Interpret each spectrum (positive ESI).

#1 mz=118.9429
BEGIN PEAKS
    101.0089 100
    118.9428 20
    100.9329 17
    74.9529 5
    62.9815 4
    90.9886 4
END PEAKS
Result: Likely inorganic or metal-containing ion. (p = 0.80). It comes off at 24.5 min.

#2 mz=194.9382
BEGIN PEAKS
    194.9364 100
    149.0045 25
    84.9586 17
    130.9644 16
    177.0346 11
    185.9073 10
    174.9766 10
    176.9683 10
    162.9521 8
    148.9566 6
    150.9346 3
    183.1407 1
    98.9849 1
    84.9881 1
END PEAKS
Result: Likely inorganic or metal-containing ion. (p = 0.65). It comes off at 24.5 min.

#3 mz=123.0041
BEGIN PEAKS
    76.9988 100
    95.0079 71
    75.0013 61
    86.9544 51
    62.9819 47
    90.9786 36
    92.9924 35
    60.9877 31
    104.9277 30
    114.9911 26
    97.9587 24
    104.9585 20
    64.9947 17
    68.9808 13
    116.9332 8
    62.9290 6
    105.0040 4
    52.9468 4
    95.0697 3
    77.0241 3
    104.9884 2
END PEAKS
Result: Mass differences fit CO to 95.0079, CH2O2 to 76.9988, CH4S to 75.0013, C2H4O2 to 62.9819. It comes off at 24.6 min.

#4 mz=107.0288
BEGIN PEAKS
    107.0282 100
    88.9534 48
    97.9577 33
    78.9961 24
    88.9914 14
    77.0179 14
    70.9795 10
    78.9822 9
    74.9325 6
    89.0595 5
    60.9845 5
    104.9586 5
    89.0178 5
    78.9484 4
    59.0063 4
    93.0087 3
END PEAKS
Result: Mass differences fit C2H4 to 78.9961, CH2O to 77.0179. It comes off at 24.8 min.

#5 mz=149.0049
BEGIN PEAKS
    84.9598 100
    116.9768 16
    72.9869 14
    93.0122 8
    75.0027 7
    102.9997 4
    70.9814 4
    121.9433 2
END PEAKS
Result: Likely inorganic or metal-containing ion. (p = 0.80). It comes off at 24.8 min.

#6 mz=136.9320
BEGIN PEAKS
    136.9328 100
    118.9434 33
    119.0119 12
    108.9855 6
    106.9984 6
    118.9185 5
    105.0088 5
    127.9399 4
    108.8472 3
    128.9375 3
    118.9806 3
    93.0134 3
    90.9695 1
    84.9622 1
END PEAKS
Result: Likely inorganic or metal-containing ion. (p = 0.80). It comes off at 24.8 min.

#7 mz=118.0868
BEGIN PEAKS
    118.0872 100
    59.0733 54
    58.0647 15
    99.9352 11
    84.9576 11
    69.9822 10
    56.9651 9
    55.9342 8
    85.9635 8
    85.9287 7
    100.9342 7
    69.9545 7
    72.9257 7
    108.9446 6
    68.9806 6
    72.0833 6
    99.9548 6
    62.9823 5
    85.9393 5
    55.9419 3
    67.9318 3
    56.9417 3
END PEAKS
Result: Ion formula C5H12NO2+; adduct and structure open. It comes off at 24.9 min.

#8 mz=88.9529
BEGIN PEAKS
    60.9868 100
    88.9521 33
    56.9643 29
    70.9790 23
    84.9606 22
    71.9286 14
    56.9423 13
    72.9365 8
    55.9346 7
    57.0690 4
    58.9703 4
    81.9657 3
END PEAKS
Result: Likely inorganic or metal-containing ion. (p = 0.80). It comes off at 24.9 min.

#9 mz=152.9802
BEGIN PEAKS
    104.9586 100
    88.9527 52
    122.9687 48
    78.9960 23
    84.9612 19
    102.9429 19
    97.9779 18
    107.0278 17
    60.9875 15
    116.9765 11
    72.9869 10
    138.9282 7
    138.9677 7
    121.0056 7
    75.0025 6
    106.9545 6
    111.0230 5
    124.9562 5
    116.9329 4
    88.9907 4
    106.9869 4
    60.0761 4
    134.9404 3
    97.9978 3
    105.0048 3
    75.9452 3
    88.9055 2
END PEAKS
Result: Likely inorganic or metal-containing ion. (p = 0.80). It comes off at 24.9 min.

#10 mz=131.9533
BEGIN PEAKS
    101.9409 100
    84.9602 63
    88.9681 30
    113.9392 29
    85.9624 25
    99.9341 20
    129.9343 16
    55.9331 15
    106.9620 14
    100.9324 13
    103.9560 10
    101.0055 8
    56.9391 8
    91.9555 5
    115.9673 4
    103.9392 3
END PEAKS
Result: Likely inorganic or metal-containing ion. (p = 0.80). It comes off at 24.9 min.

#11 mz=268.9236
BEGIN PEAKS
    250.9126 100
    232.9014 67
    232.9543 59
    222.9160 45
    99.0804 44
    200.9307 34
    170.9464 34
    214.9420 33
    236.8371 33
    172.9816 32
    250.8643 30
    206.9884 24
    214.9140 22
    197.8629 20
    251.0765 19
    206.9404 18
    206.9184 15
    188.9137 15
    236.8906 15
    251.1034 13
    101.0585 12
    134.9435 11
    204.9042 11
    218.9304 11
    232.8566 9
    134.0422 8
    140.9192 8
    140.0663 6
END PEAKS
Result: Likely inorganic or metal-containing ion. (p = 0.65). It comes off at 24.9 min.

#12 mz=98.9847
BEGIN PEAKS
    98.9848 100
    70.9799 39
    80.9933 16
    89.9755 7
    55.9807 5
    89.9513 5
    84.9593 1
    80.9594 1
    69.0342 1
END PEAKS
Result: Likely inorganic or metal-containing ion. (p = 0.80). It comes off at 24.9 min.

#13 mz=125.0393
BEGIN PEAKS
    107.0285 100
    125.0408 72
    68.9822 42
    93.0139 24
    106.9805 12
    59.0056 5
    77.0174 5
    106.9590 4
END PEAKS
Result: Reads as aluminium adduct ion (AlC2H10O4+). (p = 0.79). It comes off at 25.0 min.

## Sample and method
Source: Mus musculus
MS platform: 6545 Q-TOF LC/MS
Sample: health: ARDS; extract: chloroform-methanol-water (1:3:1); treatment: ARDS, LPS; material: bronchoalveolar lavage fluid; latitude and longitude as deposited: 40.00 N, 83.02 W
Project: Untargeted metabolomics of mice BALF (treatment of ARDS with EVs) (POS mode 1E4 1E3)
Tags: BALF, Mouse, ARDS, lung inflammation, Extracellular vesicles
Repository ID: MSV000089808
